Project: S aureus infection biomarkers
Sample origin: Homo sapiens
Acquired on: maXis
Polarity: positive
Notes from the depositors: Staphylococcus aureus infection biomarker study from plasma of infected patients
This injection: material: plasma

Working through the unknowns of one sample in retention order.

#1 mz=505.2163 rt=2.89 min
- 91.0520	82
- 162.0547	599 [C9H8NO2+]
- 163.0576	63
- 164.0694	84 [C9H10NO2+]
- 179.0810	223 [C9H11N2O2+]
- 180.0657	47
- 190.0848	88 [C11H12NO2+]
- 207.1116	239 [C11H15N2O2+]
- 208.1148	43
- 294.1486	433 [C19H20NO2+]
- 295.1500	63
- 311.1743	1000 [C19H23N2O2+]
- 312.1751	241
- 329.1835	113 [C19H25N2O3+]
Assignment: [M+H]+ of C25H32N2O9; a weak lead is CC(CCc1ccccc1)NCC(OC1OC(C(=O)O)C(O)C(O)C1O)c1ccc(O)c(C(N)=O)c1 or something close to it. Class: Organooxygen compounds.
Ranked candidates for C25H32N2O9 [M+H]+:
CC(CCc1ccccc1)NCC(OC1OC(C(=O)O)C(O)C(O)C1O)c1ccc(O)c(C(N)=O)c1: 0.33
not listed: 0.67

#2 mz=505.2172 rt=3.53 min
- 91.0539	132 [C7H7+]
- 162.0540	1000 [C9H8NO2+]
- 163.0565	94
- 164.0693	118 [C9H10NO2+]
- 179.0803	311 [C9H11N2O2+]
- 180.0645	84 [C9H10NO3+]
- 190.0851	165 [C11H12NO2+]
- 207.1116	327 [C11H15N2O2+]
- 208.1142	42
- 294.1479	480 [C19H20NO2+]
- 295.1504	91
- 311.1742	883 [C19H23N2O2+]
- 312.1721	251 [C23H22N+]
- 505.2164	44 [C25H33N2O9+ (precursor)]
Assignment: [M+H]+ of C25H32N2O9; a weak lead is CC(CCc1ccccc1)NCC(OC1OC(C(=O)O)C(O)C(O)C1O)c1ccc(O)c(C(N)=O)c1 or something close to it. Class: Organooxygen compounds.
Ranked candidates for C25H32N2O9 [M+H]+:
CC(CCc1ccccc1)NCC(OC1OC(C(=O)O)C(O)C(O)C1O)c1ccc(O)c(C(N)=O)c1: 0.33
not listed: 0.67

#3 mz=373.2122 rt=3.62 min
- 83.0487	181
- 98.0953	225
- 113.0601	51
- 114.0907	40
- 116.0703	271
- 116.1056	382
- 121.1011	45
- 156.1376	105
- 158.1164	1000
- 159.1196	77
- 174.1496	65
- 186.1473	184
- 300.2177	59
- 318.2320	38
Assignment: By mass alone: 156.1376 C9H18NO+, 116.0703 C5H10NO2+, 113.0601 C6H9O2+, 98.0953 C6H12N+. Candidate ion formulas, none certain: C21H29N2O4+ (score 0.27, explains 75%). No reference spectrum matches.

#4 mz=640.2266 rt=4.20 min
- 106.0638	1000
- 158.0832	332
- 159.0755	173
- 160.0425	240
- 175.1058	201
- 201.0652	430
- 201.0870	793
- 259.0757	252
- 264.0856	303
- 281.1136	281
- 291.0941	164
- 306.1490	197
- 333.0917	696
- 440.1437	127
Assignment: By mass alone: 159.0755 C6H11N2O3+, 106.0638 C7H8N+. Formula: undetermined. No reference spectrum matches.

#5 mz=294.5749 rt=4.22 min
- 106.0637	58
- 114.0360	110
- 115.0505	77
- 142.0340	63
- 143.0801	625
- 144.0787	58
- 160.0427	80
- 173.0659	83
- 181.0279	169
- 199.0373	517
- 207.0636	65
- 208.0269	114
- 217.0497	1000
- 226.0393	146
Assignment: Formula: undetermined. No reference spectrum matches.

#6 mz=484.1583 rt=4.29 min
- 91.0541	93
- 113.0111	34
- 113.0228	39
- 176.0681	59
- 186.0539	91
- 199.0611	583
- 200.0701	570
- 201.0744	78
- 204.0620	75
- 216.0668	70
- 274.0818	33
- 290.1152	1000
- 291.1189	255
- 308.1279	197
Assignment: Mass differences fit C6H8O6 to 308.1279. By mass alone: 91.0541 C7H7+. Formula: undetermined. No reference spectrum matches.

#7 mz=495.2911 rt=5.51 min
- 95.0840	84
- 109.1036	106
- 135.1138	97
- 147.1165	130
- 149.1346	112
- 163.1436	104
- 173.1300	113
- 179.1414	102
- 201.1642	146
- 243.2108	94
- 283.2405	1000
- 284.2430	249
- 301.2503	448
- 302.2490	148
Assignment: By mass alone: 147.1165 C11H15+. Formula: undetermined. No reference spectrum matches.

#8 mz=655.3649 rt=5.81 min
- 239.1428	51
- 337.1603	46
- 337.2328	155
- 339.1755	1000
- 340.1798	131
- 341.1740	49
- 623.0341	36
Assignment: Candidate ion formulas, none certain: C32H56NaO12+ (score 0.25, explains 93%). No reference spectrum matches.

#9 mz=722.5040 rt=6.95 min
- 121.0633	111 [C8H9O+]
- 133.0849	575 [C6H13O3+]
- 147.0797	156 [C10H11O+]
- 165.0897	174 [C10H13O2+]
- 177.1110	270 [C8H17O4+]
- 221.1375	103 [C10H21O5+]
- 247.2043	762 [C17H27O+]
- 248.2071	131
- 273.2206	108 [C19H29O+]
- 291.2300	1000 [C19H31O2+]
- 292.2328	222
- 335.2562	114 [C21H35O3+]
- 705.4765	145 [C37H69O12+]
- 722.5027	224 [C37H72NO12+ (precursor)]
Assignment: [M+NH4]+ of C37H68O12; a weak lead is CCCCCCCCCc1ccc(OCCOCCOCCOCCOCCOCCOCCOCCOCCOCCOCCO)cc1 or something close to it.
Ranked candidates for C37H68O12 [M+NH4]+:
CCCCCCCCCc1ccc(OCCOCCOCCOCCOCCOCCOCCOCCOCCOCCOCCO)cc1: 0.27
CCCCCCC(C)(C)c1ccc(OCCOCCOCCOCCOCCOCCOCCOCCOCCOCCOCCO)cc1: 0.14
CCC(C)CCC(CC)c1ccc(OCCOCCOCCOCCOCCOCCOCCOCCOCCOCCOCCO)cc1: 0.03
not listed: 0.56

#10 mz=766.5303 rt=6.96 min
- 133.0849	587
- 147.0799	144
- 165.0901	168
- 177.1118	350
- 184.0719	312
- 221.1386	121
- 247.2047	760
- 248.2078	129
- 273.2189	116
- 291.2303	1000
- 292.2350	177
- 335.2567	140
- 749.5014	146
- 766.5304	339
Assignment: Mass differences fit NH3 to 749.5014. Formula: undetermined. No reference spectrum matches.

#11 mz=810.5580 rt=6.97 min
- 133.0850	123
- 147.0792	23
- 165.0901	33
- 177.1115	86
- 184.0720	1000 [C5H15NO4P+]
- 185.0754	53
- 247.2038	135 [C17H27O+]
- 248.2081	21
- 273.2195	21
- 291.2303	180 [C19H31O2+]
- 292.2346	36
- 335.2566	24
- 793.5289	23
- 810.5610	66 [C45H81NO9P+ (precursor)]
Assignment: Best ion formula, uncertain: C45H81NO9P+.

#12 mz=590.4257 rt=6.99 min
- 89.0587	104
- 121.0640	260 [C8H9O+]
- 133.0852	457
- 147.0785	196
- 149.0950	84 [C10H13O+]
- 165.0901	289 [C10H13O2+]
- 177.1125	200
- 209.1152	180 [C12H17O3+]
- 247.2043	1000 [C17H27O+]
- 248.2073	210
- 291.2303	861 [C19H31O2+]
- 292.2339	212
- 447.2579	113 [C22H39O9+]
- 573.3992	132 [C31H57O9+]
Assignment: [M+NH4]+ of C31H56O9; a weak lead is CCCCCCCCCc1ccc(OCCOCCOCCOCCOCCOCCOCCOCCO)cc1 or something close to it. Class: Benzene and substituted derivatives.
Ranked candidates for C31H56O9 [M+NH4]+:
CCCCCCC(C)(C)c1ccc(OCCOCCOCCOCCOCCOCCOCCOCCO)cc1: 0.19
CCCCCCCCCc1ccc(OCCOCCOCCOCCOCCOCCOCCOCCO)cc1: 0.19
not listed: 0.62

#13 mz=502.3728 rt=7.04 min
- 121.0638	760 [C8H9O+]
- 133.0851	262
- 135.0789	107 [C9H11O+]
- 147.0800	196 [C10H11O+]
- 165.0899	523 [C10H13O2+]
- 177.1095	151
- 209.1166	255 [C12H17O3+]
- 247.2037	1000 [C17H27O+]
- 248.2089	195
- 291.2308	611
- 292.2346	161
- 341.3055	109 [C24H39N+•]
- 359.2042	323 [C18H31O7+]
- 461.2643	247
Assignment: [M+NH4]+ of C27H48O7; a weak lead is CCCCCCCCCc1ccc(OCCOCCOCCOCCOCCOCCO)cc1 or something close to it. Class: Benzene and substituted derivatives.
Ranked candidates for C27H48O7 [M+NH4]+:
CCCCCCCCCc1ccc(OCCOCCOCCOCCOCCOCCO)cc1: 0.37
CCCCCCC(C)(C)c1ccc(OCCOCCOCCOCCOCCOCCO)cc1: 0.29
CCC(C)CCC(CC)c1ccc(OCCOCCOCCOCCOCCOCCO)cc1: 0.04
not listed: 0.30

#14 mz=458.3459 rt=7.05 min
- 119.0460	105
- 121.0642	1000 [C8H9O+]
- 122.0663	104
- 133.0852	247
- 147.0792	207 [C10H11O+]
- 163.1098	142 [C11H15O+]
- 165.0899	575 [C10H13O2+]
- 177.1122	120
- 209.1174	158 [C15H15N+•]
- 247.2043	555 [C17H27O+]
- 248.2042	224
- 271.1526	87 [C14H23O5+]
- 291.2307	538
- 315.1774	362 [C16H27O6+]
Assignment: [M+NH4]+ of C25H44O6; a weak lead is CCCCCCC(C)(C)c1ccc(OCCOCCOCCOCCOCCO)cc1 or something close to it. Class: Benzene and substituted derivatives.
Ranked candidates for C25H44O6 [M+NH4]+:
CCCCCCC(C)(C)c1ccc(OCCOCCOCCOCCOCCO)cc1: 0.43
CCCCCCCCCc1ccc(OCCOCCOCCOCCOCCO)cc1: 0.11
CCCCCC(C)(CC)c1ccc(OCCOCCOCCOCCOCCO)cc1: 0.04
CCC(C)CCC(CC)c1ccc(OCCOCCOCCOCCOCCO)cc1: 0.04
not listed: 0.38

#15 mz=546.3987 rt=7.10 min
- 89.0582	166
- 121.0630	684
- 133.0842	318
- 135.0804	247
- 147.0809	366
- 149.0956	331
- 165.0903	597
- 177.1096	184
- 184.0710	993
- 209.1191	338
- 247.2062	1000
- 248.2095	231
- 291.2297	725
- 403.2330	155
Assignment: By mass alone: 149.0956 C10H13O+, 135.0804 C9H11O+, 89.0582 C4H9O2+. Often a marker: 89.0582 (polyethylene glycol unit); isomers are possible. Formula: undetermined. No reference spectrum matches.

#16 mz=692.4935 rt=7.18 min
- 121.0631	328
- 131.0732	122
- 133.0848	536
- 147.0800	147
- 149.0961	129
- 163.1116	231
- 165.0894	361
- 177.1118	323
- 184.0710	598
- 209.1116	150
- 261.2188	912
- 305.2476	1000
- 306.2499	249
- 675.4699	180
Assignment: By mass alone: 163.1116 C11H15O+, 149.0961 C10H13O+. Formula: undetermined. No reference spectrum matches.

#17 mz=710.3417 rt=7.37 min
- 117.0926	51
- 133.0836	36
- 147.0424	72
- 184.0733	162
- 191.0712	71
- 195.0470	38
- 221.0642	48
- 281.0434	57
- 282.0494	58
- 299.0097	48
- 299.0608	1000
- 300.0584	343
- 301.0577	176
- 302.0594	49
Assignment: Reads as siloxane background ion.

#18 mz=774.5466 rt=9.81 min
- 86.0982	24
- 124.9990	21
- 184.0723	1000 [C5H15NO4P+]
- 185.0772	105
- 187.1471	14
- 199.1505	15
- 292.2959	15
- 385.2714	112
- 386.2767	40
- 390.2777	21
- 633.5046	11
- 772.5438	15
- 772.5768	15
Assignment: Best ion formula, uncertain: C45H77NO7P+.
